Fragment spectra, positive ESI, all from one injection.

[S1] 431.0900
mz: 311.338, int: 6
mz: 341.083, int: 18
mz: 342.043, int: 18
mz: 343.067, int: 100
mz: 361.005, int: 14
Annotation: Ranked ion formulas (unconfirmed): C20H19N2O7S+ (58% of fragment height). Eluted at 16.5 min.

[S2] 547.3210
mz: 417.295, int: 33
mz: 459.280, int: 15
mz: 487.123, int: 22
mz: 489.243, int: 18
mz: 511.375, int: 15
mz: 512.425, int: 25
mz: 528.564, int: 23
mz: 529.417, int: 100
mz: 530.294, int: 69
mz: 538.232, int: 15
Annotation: Precursor loses NH3 to 530.294. Eluted at 5.0 min.

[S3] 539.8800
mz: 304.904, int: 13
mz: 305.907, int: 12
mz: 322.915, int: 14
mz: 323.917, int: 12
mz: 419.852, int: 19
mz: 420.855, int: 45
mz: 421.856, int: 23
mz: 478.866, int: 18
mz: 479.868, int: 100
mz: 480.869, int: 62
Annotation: Likely inorganic or metal-containing ion. Confidence 0.80. Eluted at 10.3 min.

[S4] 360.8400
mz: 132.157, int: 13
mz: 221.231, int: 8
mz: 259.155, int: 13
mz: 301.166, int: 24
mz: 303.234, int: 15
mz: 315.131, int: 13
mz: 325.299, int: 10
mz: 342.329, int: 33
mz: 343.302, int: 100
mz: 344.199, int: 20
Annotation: Likely inorganic or metal-containing ion. A better scan would help confirm this. Confidence 0.78. Eluted at 15.1 min.

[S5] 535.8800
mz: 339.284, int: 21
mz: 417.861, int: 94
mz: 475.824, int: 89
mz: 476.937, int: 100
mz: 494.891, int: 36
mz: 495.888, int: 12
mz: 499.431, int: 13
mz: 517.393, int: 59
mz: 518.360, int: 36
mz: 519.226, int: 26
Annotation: Likely inorganic or metal-containing ion. A better scan would help confirm this. Confidence 0.78. Eluted at 6.5 min.

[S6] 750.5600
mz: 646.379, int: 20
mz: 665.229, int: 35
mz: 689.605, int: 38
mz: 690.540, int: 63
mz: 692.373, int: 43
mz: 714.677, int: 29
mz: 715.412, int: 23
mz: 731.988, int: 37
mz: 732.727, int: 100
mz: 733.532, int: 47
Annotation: Precursor loses NH3 to 733.532, C2H4O2 to 690.540. Eluted at 32.4 min.

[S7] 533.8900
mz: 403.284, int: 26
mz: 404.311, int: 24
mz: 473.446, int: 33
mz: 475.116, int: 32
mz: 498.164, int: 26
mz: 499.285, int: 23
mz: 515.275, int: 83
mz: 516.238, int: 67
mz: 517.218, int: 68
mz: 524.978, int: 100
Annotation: Likely inorganic or metal-containing ion. A better scan would help confirm this. Confidence 0.78. Eluted at 4.4 min.

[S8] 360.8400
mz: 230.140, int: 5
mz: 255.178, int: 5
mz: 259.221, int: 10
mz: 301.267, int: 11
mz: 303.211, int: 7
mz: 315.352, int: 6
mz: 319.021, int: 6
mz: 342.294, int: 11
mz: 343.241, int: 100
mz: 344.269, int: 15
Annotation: Likely inorganic or metal-containing ion. A better scan would help confirm this. Confidence 0.78. Eluted at 8.9 min.

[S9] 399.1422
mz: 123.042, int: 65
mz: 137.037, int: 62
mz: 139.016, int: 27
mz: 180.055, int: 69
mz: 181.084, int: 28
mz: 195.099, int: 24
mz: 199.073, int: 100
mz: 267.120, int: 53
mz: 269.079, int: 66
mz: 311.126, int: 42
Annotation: Ranked ion formulas (unconfirmed): C20H24NaO7+ (88% of fragment height). Eluted at 2.9 min.

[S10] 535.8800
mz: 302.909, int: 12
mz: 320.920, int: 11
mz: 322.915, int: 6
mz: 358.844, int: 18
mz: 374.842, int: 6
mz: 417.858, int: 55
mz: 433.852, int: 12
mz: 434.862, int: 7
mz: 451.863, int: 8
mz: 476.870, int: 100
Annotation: Likely inorganic or metal-containing ion. Confidence 0.80. Eluted at 29.9 min.

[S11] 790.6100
mz: 184.077, int: 100 (C12H10NO+)
mz: 185.097, int: 42 (C13H13O+)
mz: 186.036, int: 36
mz: 187.030, int: 8
Annotation: Best ion formula, uncertain: C47H85NO6P+. Eluted at 21.0 min.

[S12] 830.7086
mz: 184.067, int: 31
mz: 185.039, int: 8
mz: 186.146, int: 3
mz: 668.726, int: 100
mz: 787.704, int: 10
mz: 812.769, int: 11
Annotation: Best ion formula, uncertain: C47H97N3O6P+. This ion alone may not settle the call. Eluted at 24.0 min.

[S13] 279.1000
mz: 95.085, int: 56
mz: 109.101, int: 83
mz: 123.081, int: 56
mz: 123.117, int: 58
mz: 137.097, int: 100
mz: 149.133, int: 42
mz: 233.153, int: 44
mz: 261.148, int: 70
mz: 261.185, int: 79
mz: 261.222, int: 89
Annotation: Fragments with one fitting formula: 137.097 C9H13O+, 123.117 C9H15+, 123.081 C8H11O+, 109.101 C8H13+, 95.085 C7H11+. Eluted at 4.4 min.

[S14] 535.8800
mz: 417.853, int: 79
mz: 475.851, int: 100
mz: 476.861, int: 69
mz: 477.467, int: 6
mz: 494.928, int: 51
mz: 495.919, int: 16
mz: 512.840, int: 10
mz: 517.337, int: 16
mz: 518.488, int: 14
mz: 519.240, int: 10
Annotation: Likely inorganic or metal-containing ion. Confidence 0.65. Eluted at 16.5 min.

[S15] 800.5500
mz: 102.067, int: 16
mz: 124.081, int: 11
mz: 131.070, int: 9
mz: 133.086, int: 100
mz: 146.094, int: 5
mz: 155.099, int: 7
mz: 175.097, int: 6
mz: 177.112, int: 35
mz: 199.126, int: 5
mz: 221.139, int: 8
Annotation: Fragments with one fitting formula: 133.086 C6H13O3+, 131.070 C6H11O3+. Possible markers: 133.086 (polyethylene glycol unit). Eluted at 6.3 min.

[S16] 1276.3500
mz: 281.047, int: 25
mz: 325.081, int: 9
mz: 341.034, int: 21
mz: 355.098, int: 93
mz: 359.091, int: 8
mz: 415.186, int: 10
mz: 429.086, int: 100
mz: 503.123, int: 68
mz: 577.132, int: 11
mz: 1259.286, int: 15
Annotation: Likely siloxane background ion. A better scan would help confirm this. Confidence 0.92. Eluted at 26.3 min.

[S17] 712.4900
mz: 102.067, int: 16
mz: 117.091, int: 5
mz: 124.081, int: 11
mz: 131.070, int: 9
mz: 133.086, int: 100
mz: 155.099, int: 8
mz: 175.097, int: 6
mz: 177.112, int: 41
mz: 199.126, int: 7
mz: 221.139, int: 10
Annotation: Fragments with one fitting formula: 133.086 C6H13O3+, 131.070 C6H11O3+. Possible markers: 133.086 (polyethylene glycol unit). Eluted at 6.5 min.

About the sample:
Acquired on: LTQ Velos ETD
Preparation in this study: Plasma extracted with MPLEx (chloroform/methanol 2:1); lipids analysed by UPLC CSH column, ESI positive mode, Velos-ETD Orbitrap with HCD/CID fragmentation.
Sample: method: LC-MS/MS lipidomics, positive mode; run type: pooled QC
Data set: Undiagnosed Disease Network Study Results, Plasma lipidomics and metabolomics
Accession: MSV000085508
